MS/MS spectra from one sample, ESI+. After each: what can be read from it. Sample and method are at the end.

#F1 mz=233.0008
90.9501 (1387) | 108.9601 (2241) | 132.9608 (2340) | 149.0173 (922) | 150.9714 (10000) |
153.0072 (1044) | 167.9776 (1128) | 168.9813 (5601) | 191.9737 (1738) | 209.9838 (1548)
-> Likely inorganic or metal-containing ion. Retention time: 0.3 min.

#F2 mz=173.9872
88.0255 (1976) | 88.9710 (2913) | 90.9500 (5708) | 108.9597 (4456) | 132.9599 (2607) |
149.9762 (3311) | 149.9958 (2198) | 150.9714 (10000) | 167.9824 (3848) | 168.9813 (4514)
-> Likely inorganic or metal-containing ion. Retention time: 0.3 min.

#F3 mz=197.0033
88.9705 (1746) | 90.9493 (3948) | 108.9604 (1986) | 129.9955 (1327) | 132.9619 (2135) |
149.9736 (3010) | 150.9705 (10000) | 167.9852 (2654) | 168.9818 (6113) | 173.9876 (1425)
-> Likely inorganic or metal-containing ion. Retention time: 0.3 min.

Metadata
The study covers: Mus musculus, Leishmania major
Instrument: maXis
Dataset: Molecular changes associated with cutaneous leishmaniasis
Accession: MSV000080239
